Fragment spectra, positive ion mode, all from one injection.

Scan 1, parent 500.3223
85.0649 | 706 (C5H9O+)
93.0700 | 536 (C7H9+)
99.0441 | 944 (C5H7O2+)
107.0856 | 548 (C8H11+)
109.0648 | 686 (C7H9O+)
121.1012 | 494
123.0805 | 583
125.0961 | 488
133.1012 | 615
149.0962 | 498
151.1118 | 697
165.0911 | 580
167.1068 | 785
169.1224 | 508 (C10H17O2+)
183.1018 | 864 (C10H15O3+)
251.1642 | 999 (C15H23O3+)
415.2478 | 493 (C25H35O5+ (CH11NO3 lost))
433.2599 | 577 (C25H37O6+ (CH9NO2 lost))
Best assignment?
Ion C26H46NO8+, likely [M+NH4]+ of C26H42O8; structure open. RT = 558 s

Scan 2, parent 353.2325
85.0649 | 676 (C5H9O+)
93.0699 | 593 (C7H9+)
95.0856 | 664 (C7H11+)
99.0441 | 999 (C5H7O2+)
107.0856 | 678 (C8H11+)
109.0649 | 588 (C7H9O+)
119.0856 | 503 (C9H11+)
121.1012 | 465
123.0805 | 522
125.0962 | 473
133.1013 | 616
135.0805 | 429
149.0962 | 497
151.1118 | 507
159.1169 | 510
167.1068 | 484
299.2001 | 448 (C20H27O2+ (3 H2O lost))
317.2115 | 571 (C20H29O3+ (2 H2O lost))
Identity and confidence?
Ion C20H33O5+, likely [M+H]+ of C20H32O5; structure open. This scan alone may not settle the call. RT = 493 s

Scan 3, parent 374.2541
85.0649 | 100 (C5H9O+)
95.0855 | 95 (C7H11+)
97.0648 | 117 (C6H9O+)
107.0856 | 80 (C8H11+)
109.0648 | 267 (C7H9O+)
119.0856 | 82 (C9H11+)
121.0648 | 190
123.0804 | 93
147.1169 | 81
161.1326 | 87 (C12H17+)
177.1275 | 100 (C12H17O+)
189.1274 | 174 (C13H17O+)
195.1380 | 265 (C12H19O2+)
207.1380 | 999
225.1485 | 365 (C13H21O3+)
281.1749 | 78 (C16H25O4+ (C3H11NO2 lost))
307.1904 | 95 (C18H27O4+ (CH9NO2 lost))
325.2010 | 301 (C18H29O5+ (CH7NO lost))
What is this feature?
Ion C19H36NO6+, likely [M+NH4]+ of C19H32O6; structure open. RT = 500 s

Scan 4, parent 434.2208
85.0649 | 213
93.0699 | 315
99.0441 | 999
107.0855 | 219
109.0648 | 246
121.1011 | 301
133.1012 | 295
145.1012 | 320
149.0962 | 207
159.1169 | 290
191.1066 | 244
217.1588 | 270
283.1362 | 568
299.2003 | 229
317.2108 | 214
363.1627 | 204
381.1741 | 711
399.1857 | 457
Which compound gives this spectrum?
Fragments with one fitting formula: 109.0648 C7H9O+, 107.0855 C8H11+, 99.0441 C5H7O2+, 93.0699 C7H9+, 85.0649 C5H9O+. Ranked ion formulas (unconfirmed): C20H36NO7S+ 0.27. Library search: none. RT = 333 s

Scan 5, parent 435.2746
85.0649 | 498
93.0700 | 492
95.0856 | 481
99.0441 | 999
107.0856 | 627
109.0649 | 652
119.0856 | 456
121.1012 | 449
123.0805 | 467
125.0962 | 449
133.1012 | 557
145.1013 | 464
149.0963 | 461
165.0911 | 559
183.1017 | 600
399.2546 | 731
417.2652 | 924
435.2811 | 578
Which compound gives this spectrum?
Mass differences fit H2O to 417.2652, 2 H2O to 399.2546. Fragments with one fitting formula: 119.0856 C9H11+, 109.0649 C7H9O+, 107.0856 C8H11+, 99.0441 C5H7O2+, 95.0856 C7H11+, 93.0700 C7H9+, 85.0649 C5H9O+. Formula: undetermined. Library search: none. RT = 541 s

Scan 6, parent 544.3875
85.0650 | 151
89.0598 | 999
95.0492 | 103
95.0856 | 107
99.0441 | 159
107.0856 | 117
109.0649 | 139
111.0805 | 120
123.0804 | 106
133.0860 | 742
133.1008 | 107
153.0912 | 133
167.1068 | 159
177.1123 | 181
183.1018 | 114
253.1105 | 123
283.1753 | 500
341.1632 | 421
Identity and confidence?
Fragments with one fitting formula: 111.0805 C7H11O+, 109.0649 C7H9O+, 107.0856 C8H11+, 99.0441 C5H7O2+, 95.0856 C7H11+, 95.0492 C6H7O+, 89.0598 C4H9O2+, 85.0650 C5H9O+. Formula: undetermined. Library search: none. RT = 574 s

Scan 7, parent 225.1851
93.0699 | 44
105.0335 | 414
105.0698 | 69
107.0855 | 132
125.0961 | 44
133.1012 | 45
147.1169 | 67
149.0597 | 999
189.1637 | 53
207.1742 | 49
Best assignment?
Ion C14H25O2+, likely [M+H]+ of C14H24O2; structure open. Some main peaks are unassigned, so the spectrum may be mixed. RT = 457 s

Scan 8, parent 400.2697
85.0649 | 548 (C5H9O+)
93.0699 | 491 (C7H9+)
95.0855 | 487 (C7H11+)
99.0441 | 999 (C5H7O2+)
107.0855 | 501 (C8H11+)
109.0649 | 679 (C7H9O+)
111.0805 | 469 (C7H11O+)
121.1012 | 519
123.0804 | 623
133.1012 | 483
151.1118 | 512
159.1169 | 525
165.0911 | 538
167.1067 | 736
183.1017 | 837 (C10H15O3+)
315.1951 | 472 (C20H27O3+ (CH11NO3 lost))
333.2075 | 744
351.2184 | 470
Best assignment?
Ion C21H38NO6+, likely [M+NH4]+ of C21H34O6; structure open. RT = 514 s

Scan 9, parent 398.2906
85.0650 | 548 (C5H9O+)
93.0700 | 557 (C7H9+)
95.0492 | 503 (C6H7O+)
95.0856 | 634 (C7H11+)
99.0441 | 721 (C5H7O2+)
107.0856 | 700 (C8H11+)
109.0649 | 737 (C7H9O+)
121.1012 | 519
123.0806 | 555
125.0962 | 489
133.1013 | 545
149.0963 | 518
165.0912 | 637
167.1068 | 812
183.1018 | 999 (C10H15O3+)
331.1906 | 614
335.2218 | 600 (C20H31O4+ (C2H9NO lost))
349.2016 | 488
Which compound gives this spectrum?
Ion C22H40NO5+, likely [M+NH4]+ of C22H36O5; structure open. RT = 545 s

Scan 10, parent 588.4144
77.0059 | 49 (C2H5OS+)
85.0650 | 50 (C5H9O+)
87.0442 | 113 (C4H7O2+)
89.0598 | 999 (C4H9O2+)
99.0442 | 63 (C5H7O2+)
103.0213 | 54 (C4H7OS+)
109.0649 | 57 (C7H9O+)
121.0319 | 55 (C4H9O2S+)
133.0860 | 765
165.0583 | 46 (C6H13O3S+)
167.1069 | 48
177.1125 | 164 (C8H17O4+)
209.0845 | 68 (C8H17O4S+)
253.1106 | 58 (C10H21O5S+)
297.1369 | 95 (C12H25O6S+)
327.2017 | 295 (C14H31O8+)
341.1638 | 48
385.1895 | 463
Which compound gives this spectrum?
Ion formula probably C28H62NO9S+. RT = 567 s

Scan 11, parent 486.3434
85.0649 | 885 (C5H9O+)
93.0700 | 595 (C7H9+)
95.0856 | 595 (C7H11+)
99.0441 | 999 (C5H7O2+)
107.0856 | 663 (C8H11+)
109.0649 | 722 (C7H9O+)
111.0805 | 564 (C7H11O+)
121.1013 | 543
123.0805 | 581
125.0962 | 649
133.1013 | 650
151.1118 | 784
153.0911 | 564
167.1068 | 719
183.1020 | 571 (C10H15O3+)
251.1643 | 974 (C15H23O3+)
401.2717 | 687
419.2845 | 680
What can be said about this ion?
Ion C26H48NO7+, likely [M+NH4]+ of C26H44O7; structure open. RT = 562 s

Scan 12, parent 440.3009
95.0492 | 259 (C6H7O+)
95.0856 | 204 (C7H11+)
99.0441 | 298 (C5H7O2+)
109.0649 | 255 (C7H9O+)
109.1012 | 195 (C8H13+)
119.0856 | 179 (C9H11+)
123.0804 | 180
167.1068 | 178
172.1333 | 279 (C9H18NO2+)
173.1327 | 233 (C13H17+)
175.1119 | 293 (C12H15O+)
183.1019 | 191 (C10H15O3+)
191.1431 | 340 (C13H19O+)
215.1432 | 290 (C15H19O+)
233.1537 | 602 (C15H21O2+)
251.1643 | 999 (C15H23O3+)
387.2161 | 176
405.2263 | 205
Best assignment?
Ion formula probably C24H42NO6+. RT = 494 s

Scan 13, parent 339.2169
85.0649 | 461 (C5H9O+)
93.0699 | 389 (C7H9+)
95.0855 | 452 (C7H11+)
99.0441 | 320 (C5H7O2+)
107.0856 | 365 (C8H11+)
109.0649 | 393 (C7H9O+)
111.0805 | 414 (C7H11O+)
121.1012 | 319
123.0805 | 322
125.0597 | 428 (C7H9O2+)
133.1012 | 492
175.1118 | 379 (C12H15O+)
195.1016 | 999 (C11H15O3+)
285.1852 | 408 (C19H25O2+ (3 H2O lost))
303.1593 | 422
303.1957 | 398 (C19H27O3+ (2 H2O lost))
321.1698 | 494
321.2067 | 325 (C19H29O4+ (H2O lost))
What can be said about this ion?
Ion C19H31O5+, likely [M+H]+ of C19H30O5; structure open. RT = 489 s

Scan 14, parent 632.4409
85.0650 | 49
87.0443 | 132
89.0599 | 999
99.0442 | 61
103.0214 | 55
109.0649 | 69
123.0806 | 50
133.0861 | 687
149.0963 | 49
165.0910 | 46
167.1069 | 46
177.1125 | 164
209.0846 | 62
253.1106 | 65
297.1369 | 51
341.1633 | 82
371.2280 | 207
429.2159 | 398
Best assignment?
Fragments with one fitting formula: 109.0649 C7H9O+, 99.0442 C5H7O2+, 89.0599 C4H9O2+, 87.0443 C4H7O2+. Formula: undetermined. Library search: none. RT = 568 s

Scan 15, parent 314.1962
95.0492 | 218 (C6H7O+)
99.0441 | 375 (C5H7O2+)
109.0648 | 275 (C7H9O+)
125.0597 | 359 (C7H9O2+)
139.0753 | 220 (C8H11O2+)
151.0754 | 212 (C9H11O2+)
165.0911 | 288
167.0703 | 195 (C9H11O3+)
183.1018 | 207 (C10H15O3+)
219.1019 | 244 (C13H15O3+ (C3H13NO2 lost))
233.1174 | 248 (C14H17O3+ (C2H11NO2 lost))
251.1279 | 220 (C14H19O4+ (C2H9NO lost))
261.1118 | 517
261.1478 | 360 (C16H21O3+ (2 H2O + NH3 lost))
279.1222 | 999
279.1581 | 462
297.1341 | 510
314.1948 | 208 (C16H28NO5+ precursor)
What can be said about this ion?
Ion C16H28NO5+, likely [M+NH4]+ of C16H24O5; structure open. RT = 326 s

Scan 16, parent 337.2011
85.0649 | 518 (C5H9O+)
93.0699 | 644 (C7H9+)
95.0492 | 496 (C6H7O+)
95.0855 | 727 (C7H11+)
99.0441 | 999 (C5H7O2+)
107.0855 | 781 (C8H11+)
109.0648 | 761 (C7H9O+)
121.1012 | 583
123.0804 | 763
125.0597 | 536 (C7H9O2+)
125.0961 | 612
133.1012 | 639
149.0962 | 508
151.1118 | 584
159.1169 | 530
173.1326 | 509 (C13H17+)
301.1793 | 535 (C19H25O3+ (2 H2O lost))
319.1898 | 580 (C19H27O4+ (H2O lost))
Annotation?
Ion formula C19H29O5+; adduct and structure open. This scan alone may not settle the call. RT = 425 s

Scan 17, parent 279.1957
81.0700 | 412 (C6H9+)
93.0699 | 447 (C7H9+)
95.0855 | 398 (C7H11+)
105.0699 | 370 (C8H9+)
107.0856 | 401 (C8H11+)
109.0649 | 342 (C7H9O+)
119.0856 | 438 (C9H11+)
123.0804 | 545
133.1012 | 627
135.0804 | 314
145.1012 | 397
151.1118 | 710
159.1169 | 328
161.1326 | 351 (C12H17+)
165.0911 | 632
183.1016 | 380 (C10H15O3+ (C7H12 lost))
243.1381 | 473
261.1487 | 999
Identity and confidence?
Ion formula C17H27O3+; adduct and structure open. RT = 456 s

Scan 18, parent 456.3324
85.0649 | 340 (C5H9O+)
93.0699 | 343 (C7H9+)
95.0856 | 530 (C7H11+)
99.0441 | 354 (C5H7O2+)
107.0856 | 496 (C8H11+)
109.0648 | 354 (C7H9O+)
111.0805 | 381 (C7H11O+)
121.1012 | 487
125.0962 | 332
133.1012 | 433
147.1169 | 319
151.1118 | 316
167.1068 | 446
183.1018 | 523 (C10H15O3+)
263.1643 | 407
385.2745 | 827 (C25H37O3+ (H9NO3 lost))
403.2858 | 999
421.2969 | 885
What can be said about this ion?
Ion C25H46NO6+, likely [M+NH4]+ of C25H42O6; structure open. RT = 572 s.
Possible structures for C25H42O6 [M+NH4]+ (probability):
Herboxidiene, COC(C(C)O)C(C)C1OC1(C)CC(C)C=CC=C(C)C1OC(CC(=O)O)CCC1C (0.10)
not listed (0.90)

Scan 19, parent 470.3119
93.0699 | 172 (C7H9+)
95.0856 | 200 (C7H11+)
99.0441 | 281 (C5H7O2+)
107.0855 | 174 (C8H11+)
109.0649 | 356 (C7H9O+)
111.0805 | 200 (C7H11O+)
119.0856 | 231 (C9H11+)
133.1012 | 268
139.0753 | 186 (C8H11O2+)
165.0911 | 270
167.1067 | 235
173.1326 | 363 (C13H17+)
183.1017 | 868 (C10H15O3+)
259.1694 | 230
299.2007 | 360
317.2112 | 725
335.2218 | 999 (C20H31O4+)
353.2324 | 506 (C20H33O5+)
Annotation?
Ion C25H44NO7+, likely [M+NH4]+ of C25H40O7; structure open. RT = 551 s

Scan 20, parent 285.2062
81.0701 | 349 (C6H9+)
85.0649 | 999 (C5H9O+)
93.0699 | 316 (C7H9+)
95.0856 | 530 (C7H11+)
105.0700 | 390 (C8H9+)
107.0856 | 818 (C8H11+)
113.0598 | 405 (C6H9O2+)
119.0856 | 379 (C9H11+)
121.1012 | 404
133.1012 | 359
157.1014 | 373
159.1170 | 625
191.1431 | 366 (C13H19O+ (C3H10O3 lost))
199.1482 | 685 (C15H19+ (CH10O4 lost))
209.1536 | 848 (C13H21O2+ (C3H8O2 lost))
217.1589 | 811 (C15H21O+ (CH8O3 lost))
235.1694 | 919 (C15H23O2+ (CH6O2 lost))
253.1800 | 410 (C15H25O3+ (CH4O lost))
Best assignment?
Ion C16H29O4+, likely [M+H]+ of C16H28O4; structure open. RT = 540 s

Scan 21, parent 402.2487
85.0649 | 252 (C5H9O+)
89.0597 | 271 (C4H9O2+)
95.0492 | 389 (C6H7O+)
99.0441 | 739 (C5H7O2+)
109.0648 | 594 (C7H9O+)
123.0804 | 272
125.0597 | 295 (C7H9O2+)
149.0962 | 257
153.0910 | 305
165.0911 | 438
167.1067 | 475
183.1017 | 787 (C10H15O3+)
221.1173 | 470 (C13H17O3+)
249.1483 | 288
331.1909 | 769 (C20H27O4+ (H9NO3 lost))
349.1638 | 328
349.2015 | 999 (C20H29O5+ (2 H2O + NH3 lost))
367.2123 | 347 (C20H31O6+ (H2O + NH3 lost))
Best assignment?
Ion C20H36NO7+, likely [M+NH4]+ of C20H32O7; structure open. RT = 305 s

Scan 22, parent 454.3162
93.0700 | 117 (C7H9+)
95.0856 | 158 (C7H11+)
99.0441 | 189 (C5H7O2+)
107.0856 | 151 (C8H11+)
109.0649 | 179 (C7H9O+)
123.0805 | 161
133.1012 | 140
151.1118 | 155
167.1068 | 120
173.1326 | 176 (C13H17+)
175.1119 | 200 (C12H15O+)
181.1223 | 145 (C11H17O2+)
183.1018 | 121 (C10H15O3+)
191.1431 | 286 (C13H19O+)
215.1433 | 241 (C15H19O+)
233.1538 | 507 (C15H21O2+)
251.1643 | 999 (C15H23O3+)
269.1749 | 200 (C15H25O4+)
Identity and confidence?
Ion C25H44NO6+, likely [M+NH4]+ of C25H40O6; structure open. RT = 576 s

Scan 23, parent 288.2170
95.0491 | 639 (C6H7O+)
95.0855 | 172 (C7H11+)
107.0855 | 116 (C8H11+)
109.0648 | 405 (C7H9O+)
121.1011 | 615
125.0961 | 340
153.0910 | 130
159.1168 | 118
167.1066 | 999
175.1481 | 127 (C13H19+)
195.1379 | 119 (C12H19O2+ (C3H11NO2 lost))
199.1481 | 158 (C15H19+ (H11NO4 lost))
203.1066 | 134
217.1588 | 226 (C15H21O+ (H9NO3 lost))
221.1172 | 465
235.1692 | 685 (C15H23O2+ (2 H2O + NH3 lost))
239.1277 | 683
253.1797 | 406 (C15H25O3+ (H2O + NH3 lost))
Identity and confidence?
Ion C15H30NO4+, likely [M+NH4]+ of C15H26O4; structure open. RT = 356 s

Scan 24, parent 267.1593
93.0699 | 399 (C7H9+)
99.0441 | 678 (C5H7O2+)
107.0855 | 490 (C8H11+)
109.0648 | 397 (C7H9O+)
121.1012 | 425
123.0804 | 496
145.1012 | 476
159.1169 | 451
161.1325 | 368 (C12H17+)
171.1169 | 524 (C13H15+ (C2H8O4 lost))
185.1324 | 460 (C14H17+ (CH6O4 lost))
189.1274 | 479 (C13H17O+ (C2H6O3 lost))
191.1066 | 618 (C12H15O2+ (C3H8O2 lost))
203.1432 | 464 (C14H19O+ (CH2O2 + H2O lost))
209.1171 | 504 (C12H17O3+ (C3H6O lost))
221.1538 | 437 (C14H21O2+ (CH2O2 lost))
231.1381 | 999 (C15H19O2+ (2 H2O lost))
249.1488 | 911 (C15H21O3+ (H2O lost))
Identity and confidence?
Ion formula C15H23O4+; adduct and structure open. This scan alone may not settle the call. RT = 515 s

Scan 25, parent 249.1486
95.0492 | 164 (C6H7O+)
99.0441 | 335 (C5H7O2+)
105.0699 | 151 (C8H9+)
107.0855 | 221 (C8H11+)
109.0648 | 206 (C7H9O+)
121.0648 | 175
123.0804 | 158
131.0855 | 273
145.1012 | 307
149.0961 | 291
171.1168 | 286 (C13H15+ (C2H6O3 lost))
173.0962 | 999 (C12H13O+ (C3H8O2 lost))
185.1325 | 147 (C14H17+ (CH2O2 + H2O lost))
189.1274 | 388 (C13H17O+ (C2H4O2 lost))
191.1067 | 490 (C12H15O2+ (C3H6O lost))
213.1274 | 228 (C15H17O+ (2 H2O lost))
231.1380 | 699 (C15H19O2+ (H2O lost))
249.1488 | 470 (C15H21O3+ precursor)
Annotation?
Ion formula C15H21O3+; adduct and structure open. Class: Prenol lipids. This scan alone may not settle the call. RT = 355 s

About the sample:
Source given for the study: environmental samples
MS platform: Q Exactive
Study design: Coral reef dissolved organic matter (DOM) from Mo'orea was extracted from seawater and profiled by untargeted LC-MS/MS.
Material: seawater DOM (PPL extract)
Method: Q Exactive LC-MS/MS, PPL extract
Setting: coral reef, Mo'orea
Dataset: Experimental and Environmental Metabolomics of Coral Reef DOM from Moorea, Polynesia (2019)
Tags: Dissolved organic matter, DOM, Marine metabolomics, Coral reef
